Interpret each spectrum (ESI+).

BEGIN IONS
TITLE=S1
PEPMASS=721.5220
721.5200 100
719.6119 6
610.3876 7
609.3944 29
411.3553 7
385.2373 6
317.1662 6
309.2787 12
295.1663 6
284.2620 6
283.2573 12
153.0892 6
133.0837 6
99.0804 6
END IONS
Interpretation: Low-mass fragments fit 99.0804 C6H11O+. It comes off at 12.4 min.

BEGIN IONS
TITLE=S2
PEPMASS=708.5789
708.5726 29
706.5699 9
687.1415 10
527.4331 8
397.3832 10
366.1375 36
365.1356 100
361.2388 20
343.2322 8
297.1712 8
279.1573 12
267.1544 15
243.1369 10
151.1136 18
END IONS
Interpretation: Not annotated. It comes off at 12.4 min.

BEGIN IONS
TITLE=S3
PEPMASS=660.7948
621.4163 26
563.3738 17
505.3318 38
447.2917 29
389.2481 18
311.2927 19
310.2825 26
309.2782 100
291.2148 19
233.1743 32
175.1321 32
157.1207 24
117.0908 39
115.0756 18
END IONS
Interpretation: Low-mass fragments fit 117.0908 C6H13O2+, 115.0756 C6H11O2+. It comes off at 12.4 min.

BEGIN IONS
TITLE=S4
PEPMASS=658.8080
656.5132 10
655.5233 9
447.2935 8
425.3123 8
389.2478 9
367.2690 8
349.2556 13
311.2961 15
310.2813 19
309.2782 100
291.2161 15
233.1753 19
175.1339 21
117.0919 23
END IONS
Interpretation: No annotation. It comes off at 12.4 min.

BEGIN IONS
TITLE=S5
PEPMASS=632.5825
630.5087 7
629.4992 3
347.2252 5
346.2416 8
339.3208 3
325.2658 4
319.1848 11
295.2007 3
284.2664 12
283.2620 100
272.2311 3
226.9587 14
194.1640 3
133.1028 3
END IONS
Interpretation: Tentatively CCCCCCCCCCCCCCCC(=O)OCCOCCOCCOCCOCCCCCCCCCCCCC or a related isomer (C37H74O6, [M+NH4]+). Likely class: Fatty Acyls. A better scan would help confirm this. Estimated probability 0.51. It comes off at 12.4 min.
Possible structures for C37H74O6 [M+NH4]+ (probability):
CCCCCCCCCCCCCCCC(=O)OCCOCCOCCOCCOCCCCCCCCCCCCC (36%)
none of these (64%)
Assigned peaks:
283.2620: C18H35O2+

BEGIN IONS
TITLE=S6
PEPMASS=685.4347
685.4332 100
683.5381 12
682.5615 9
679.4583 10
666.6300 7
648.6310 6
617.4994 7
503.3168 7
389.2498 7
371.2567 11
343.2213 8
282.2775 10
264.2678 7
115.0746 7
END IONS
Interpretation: Ion formula C42H63NaO4P+; adduct and structure open. This ion alone may not settle the call. It comes off at 12.6 min.

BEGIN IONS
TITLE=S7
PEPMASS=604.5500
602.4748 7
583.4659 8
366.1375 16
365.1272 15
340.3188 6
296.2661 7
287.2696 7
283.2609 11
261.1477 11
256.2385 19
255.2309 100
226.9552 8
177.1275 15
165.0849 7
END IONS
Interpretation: Ranked ion formulas (unconfirmed): C35H74NO6+ (score 0.26, explains 45%). It comes off at 12.6 min.

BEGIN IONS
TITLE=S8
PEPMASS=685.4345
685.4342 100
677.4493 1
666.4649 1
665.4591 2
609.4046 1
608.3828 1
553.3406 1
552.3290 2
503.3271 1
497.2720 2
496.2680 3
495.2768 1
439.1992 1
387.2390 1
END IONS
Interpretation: Best ion formula, uncertain: C42H63NaO4P+. This ion alone may not settle the call. It comes off at 12.6 min.

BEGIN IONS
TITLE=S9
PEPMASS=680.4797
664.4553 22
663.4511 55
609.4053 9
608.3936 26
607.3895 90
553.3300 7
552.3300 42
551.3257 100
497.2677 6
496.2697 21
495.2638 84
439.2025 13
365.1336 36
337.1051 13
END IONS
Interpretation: Likely Tris(2,4-di-tert-butylphenyl)phosphate, CC(C)(C)c1ccc(OP(=O)(Oc2ccc(C(C)(C)C)cc2C(C)(C)C)Oc2ccc(C(C)(C)C)cc2C(C)(C)C)c(C(C)(C)C)c1 (C42H63O4P, [M+NH4]+). Likely class: Organic phosphoric acids and derivatives. Estimated probability 0.79. It comes off at 12.6 min.
Possible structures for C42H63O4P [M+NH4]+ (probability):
Tris(2,4-di-tert-butylphenyl)phosphate, CC(C)(C)c1ccc(OP(=O)(Oc2ccc(C(C)(C)C)cc2C(C)(C)C)Oc2ccc(C(C)(C)C)cc2C(C)(C)C)c(C(C)(C)C)c1 (79%)
none of these (21%)
Assigned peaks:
663.4511: C42H64O4P+ loss of NH3
609.4053: C38H58O4P+ loss of C4H9N
607.3895: C38H56O4P+ loss of C4H11N
551.3257: C34H48O4P+
495.2638: C30H40O4P+
439.2025: C26H32O4P+

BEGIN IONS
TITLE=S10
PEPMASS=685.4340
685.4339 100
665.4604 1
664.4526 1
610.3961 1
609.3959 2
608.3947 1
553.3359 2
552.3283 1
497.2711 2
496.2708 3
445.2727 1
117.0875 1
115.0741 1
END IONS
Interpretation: Best ion formula, uncertain: C42H63NaO4P+. This ion alone may not settle the call. It comes off at 12.7 min.

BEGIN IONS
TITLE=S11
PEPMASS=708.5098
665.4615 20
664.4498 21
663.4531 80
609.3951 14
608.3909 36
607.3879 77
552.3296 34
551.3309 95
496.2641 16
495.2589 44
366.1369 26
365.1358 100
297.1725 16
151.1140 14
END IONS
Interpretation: Precursor loses C2H7N to 663.4531. It comes off at 12.7 min.

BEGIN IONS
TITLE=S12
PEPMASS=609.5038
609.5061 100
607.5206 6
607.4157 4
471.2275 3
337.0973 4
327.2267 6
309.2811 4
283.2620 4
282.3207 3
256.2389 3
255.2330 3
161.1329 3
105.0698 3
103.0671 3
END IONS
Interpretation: Best ion formula, uncertain: C37H69O6+. A better scan would help confirm this. It comes off at 12.7 min.

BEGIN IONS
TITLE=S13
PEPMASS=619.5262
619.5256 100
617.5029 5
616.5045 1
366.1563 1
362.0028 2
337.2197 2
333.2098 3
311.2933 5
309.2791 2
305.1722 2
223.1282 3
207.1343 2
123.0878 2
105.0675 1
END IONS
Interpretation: Best ion formula, uncertain: C39H71O5+. A better scan would help confirm this. It comes off at 12.8 min.

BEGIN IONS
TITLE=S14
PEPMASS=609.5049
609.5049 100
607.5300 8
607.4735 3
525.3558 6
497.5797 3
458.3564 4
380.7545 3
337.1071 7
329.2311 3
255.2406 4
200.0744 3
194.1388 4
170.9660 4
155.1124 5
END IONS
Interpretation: Best ion formula, uncertain: C37H69O6+. A better scan would help confirm this. It comes off at 12.8 min.

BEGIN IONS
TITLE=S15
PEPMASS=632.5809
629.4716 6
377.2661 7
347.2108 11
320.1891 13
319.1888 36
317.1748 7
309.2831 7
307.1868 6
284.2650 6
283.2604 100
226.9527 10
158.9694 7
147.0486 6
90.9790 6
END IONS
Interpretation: Best ion formula, uncertain: C37H78NO6+. This ion alone may not settle the call. It comes off at 12.8 min.

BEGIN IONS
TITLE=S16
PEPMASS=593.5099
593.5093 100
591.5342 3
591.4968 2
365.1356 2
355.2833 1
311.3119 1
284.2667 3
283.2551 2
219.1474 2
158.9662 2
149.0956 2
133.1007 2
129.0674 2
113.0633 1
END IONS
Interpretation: Best ion formula, uncertain: C35H70NaO5+. This ion alone may not settle the call. It comes off at 12.8 min.

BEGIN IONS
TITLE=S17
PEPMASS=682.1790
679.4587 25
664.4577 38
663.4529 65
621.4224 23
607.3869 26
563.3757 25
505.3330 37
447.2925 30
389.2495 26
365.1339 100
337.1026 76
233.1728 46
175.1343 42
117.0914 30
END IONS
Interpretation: Low-mass fragments fit 117.0914 C6H13O2+. It comes off at 12.9 min.

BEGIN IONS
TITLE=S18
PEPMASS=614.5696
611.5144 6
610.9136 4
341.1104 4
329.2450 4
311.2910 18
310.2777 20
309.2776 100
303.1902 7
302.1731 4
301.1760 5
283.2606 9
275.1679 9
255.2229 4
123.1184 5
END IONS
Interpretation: C37H76NO5+; most likely C37H72O5 as [M+NH4]+. No structure assigned. Estimated probability 0.78. It comes off at 12.9 min.
Assigned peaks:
309.2776: C20H37O2+

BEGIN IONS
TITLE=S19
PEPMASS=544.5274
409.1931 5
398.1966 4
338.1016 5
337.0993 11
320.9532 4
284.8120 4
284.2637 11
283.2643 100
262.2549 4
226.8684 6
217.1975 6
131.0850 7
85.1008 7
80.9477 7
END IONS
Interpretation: Low-mass fragments fit 131.0850 C10H11+, 85.1008 C6H13+. It comes off at 13.1 min.

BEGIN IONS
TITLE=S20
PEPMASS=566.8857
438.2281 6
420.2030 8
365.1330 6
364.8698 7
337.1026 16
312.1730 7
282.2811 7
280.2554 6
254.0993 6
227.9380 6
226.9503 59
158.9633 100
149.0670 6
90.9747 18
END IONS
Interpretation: Likely inorganic or metal-containing ion. Estimated probability 0.80. It comes off at 13.3 min.

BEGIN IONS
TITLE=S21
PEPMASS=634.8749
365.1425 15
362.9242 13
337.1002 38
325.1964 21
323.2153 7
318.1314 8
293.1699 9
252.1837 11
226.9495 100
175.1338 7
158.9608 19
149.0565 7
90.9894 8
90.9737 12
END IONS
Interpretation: Likely inorganic or metal-containing ion. A better scan would help confirm this. Estimated probability 0.78. It comes off at 13.3 min.

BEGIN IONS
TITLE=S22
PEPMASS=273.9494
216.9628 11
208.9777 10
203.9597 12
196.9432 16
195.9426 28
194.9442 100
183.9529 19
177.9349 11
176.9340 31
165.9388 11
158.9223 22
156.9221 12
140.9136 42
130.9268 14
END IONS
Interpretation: Best ion formula, uncertain: C7H5N3O3PS2+. It comes off at 13.4 min.

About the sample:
Source: Homo sapiens
Mass spectrometer: maXis
Study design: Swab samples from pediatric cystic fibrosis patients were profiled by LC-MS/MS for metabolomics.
Run details: clinical group: pediatric cystic fibrosis; method: maXis LC-MS/MS
Study: Pediatric CF samples
